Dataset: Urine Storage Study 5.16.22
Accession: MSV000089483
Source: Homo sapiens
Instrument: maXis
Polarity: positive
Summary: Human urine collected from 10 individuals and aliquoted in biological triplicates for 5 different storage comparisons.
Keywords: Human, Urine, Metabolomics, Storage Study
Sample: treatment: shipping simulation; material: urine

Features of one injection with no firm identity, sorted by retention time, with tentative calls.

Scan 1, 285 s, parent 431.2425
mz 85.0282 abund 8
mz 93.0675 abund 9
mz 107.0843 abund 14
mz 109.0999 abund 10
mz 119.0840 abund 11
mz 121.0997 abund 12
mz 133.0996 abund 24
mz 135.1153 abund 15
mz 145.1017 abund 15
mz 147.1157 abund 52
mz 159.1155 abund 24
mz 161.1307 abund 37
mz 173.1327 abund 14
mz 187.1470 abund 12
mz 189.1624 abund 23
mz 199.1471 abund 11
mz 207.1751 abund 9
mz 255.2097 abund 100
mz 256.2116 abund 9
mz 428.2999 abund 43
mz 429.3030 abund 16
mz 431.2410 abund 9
Neutral losses: C6H8O6 to 255.2097. Composition C25H35O6+; not identified further. Class: Steroids and steroid derivatives. Estimated probability 1.00.

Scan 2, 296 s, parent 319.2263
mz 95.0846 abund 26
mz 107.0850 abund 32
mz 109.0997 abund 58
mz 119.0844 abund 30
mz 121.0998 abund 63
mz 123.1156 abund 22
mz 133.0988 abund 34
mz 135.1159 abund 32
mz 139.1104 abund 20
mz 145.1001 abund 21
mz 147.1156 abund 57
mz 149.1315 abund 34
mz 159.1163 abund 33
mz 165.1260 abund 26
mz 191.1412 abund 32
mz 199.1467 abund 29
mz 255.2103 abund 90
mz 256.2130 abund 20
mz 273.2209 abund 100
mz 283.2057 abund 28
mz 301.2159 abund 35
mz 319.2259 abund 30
Peaks explained: 147.1156 C11H15+, 121.0998 C9H13+, 109.0997 C8H13+. Ion C20H31O3+, likely [M+H]+ of C20H30O3; structure open. Class: Prenol lipids. Estimated probability 0.95.
Candidates, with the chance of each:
  Isosteviol, CC12CCC3C(CCC4C(C)(C(=O)O)CCCC34C)(CC1=O)C2 as [M+H]+, p=23%
  Steviol, C=C1CC23CCC4C(C)(C(=O)O)CCCC4(C)C2CCC1(O)C3 as [M+H]+, p=12%
  C=C1CCC2C(C)(C(=O)O)CCCC2(C)C1CCC(=CCO)CO as [M+H-H2O]+, p=8%
  none of these, p=57%

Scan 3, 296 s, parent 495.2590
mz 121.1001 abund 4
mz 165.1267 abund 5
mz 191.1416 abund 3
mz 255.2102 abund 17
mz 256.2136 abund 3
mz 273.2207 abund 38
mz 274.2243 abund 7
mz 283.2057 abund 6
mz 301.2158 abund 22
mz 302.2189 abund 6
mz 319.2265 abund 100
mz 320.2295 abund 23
Neutral losses: C6H8O6 to 319.2265. Ion formula probably C26H39O9+. This ion alone may not settle the call.

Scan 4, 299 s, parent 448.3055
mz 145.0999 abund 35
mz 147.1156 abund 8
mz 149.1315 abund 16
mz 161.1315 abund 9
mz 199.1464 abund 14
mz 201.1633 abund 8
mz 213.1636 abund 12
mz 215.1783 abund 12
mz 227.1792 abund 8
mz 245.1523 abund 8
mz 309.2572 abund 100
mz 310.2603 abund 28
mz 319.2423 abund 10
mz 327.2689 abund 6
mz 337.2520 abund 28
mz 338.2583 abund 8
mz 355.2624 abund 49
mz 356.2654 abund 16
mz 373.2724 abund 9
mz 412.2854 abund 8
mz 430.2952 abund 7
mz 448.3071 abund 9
Ion formula probably C26H42NO5+. A better scan would help confirm this.

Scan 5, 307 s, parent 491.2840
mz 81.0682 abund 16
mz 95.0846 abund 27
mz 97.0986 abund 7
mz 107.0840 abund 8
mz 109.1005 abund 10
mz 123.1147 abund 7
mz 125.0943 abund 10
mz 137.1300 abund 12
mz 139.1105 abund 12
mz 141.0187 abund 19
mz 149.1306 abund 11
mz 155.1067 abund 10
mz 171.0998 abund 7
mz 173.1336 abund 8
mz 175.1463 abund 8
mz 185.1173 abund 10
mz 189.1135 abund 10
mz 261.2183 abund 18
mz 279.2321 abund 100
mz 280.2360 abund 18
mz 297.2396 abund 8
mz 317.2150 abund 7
Ion C24H43O10+, likely [M+H]+ of C24H42O10; structure open.

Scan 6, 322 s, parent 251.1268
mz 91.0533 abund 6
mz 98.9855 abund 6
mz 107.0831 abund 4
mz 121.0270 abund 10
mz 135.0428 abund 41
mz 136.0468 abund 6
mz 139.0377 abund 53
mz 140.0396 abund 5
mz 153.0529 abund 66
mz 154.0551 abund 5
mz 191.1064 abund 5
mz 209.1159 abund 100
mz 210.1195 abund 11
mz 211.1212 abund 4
Neutral losses: C2H2O to 209.1159. Ion C14H19O4+, likely [M+H]+ of C14H18O4; structure open. Estimated probability 0.79.

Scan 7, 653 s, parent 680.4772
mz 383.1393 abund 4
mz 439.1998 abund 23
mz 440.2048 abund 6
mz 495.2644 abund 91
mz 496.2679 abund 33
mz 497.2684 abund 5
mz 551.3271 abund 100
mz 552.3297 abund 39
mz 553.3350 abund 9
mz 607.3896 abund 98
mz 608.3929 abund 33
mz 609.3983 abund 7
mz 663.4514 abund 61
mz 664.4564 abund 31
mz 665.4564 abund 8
Ion formula probably C42H67NO4P+. A better scan would help confirm this.

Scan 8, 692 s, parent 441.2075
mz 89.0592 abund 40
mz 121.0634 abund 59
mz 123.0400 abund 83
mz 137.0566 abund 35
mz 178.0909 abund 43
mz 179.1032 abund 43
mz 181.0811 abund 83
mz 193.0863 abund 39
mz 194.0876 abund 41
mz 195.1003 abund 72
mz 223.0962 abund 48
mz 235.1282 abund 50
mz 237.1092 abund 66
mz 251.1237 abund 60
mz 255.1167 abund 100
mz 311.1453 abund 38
Ion C20H34NaO9+, likely [M+Na]+ of C20H34O9; structure open. A better scan would help confirm this. Estimated probability 0.74.
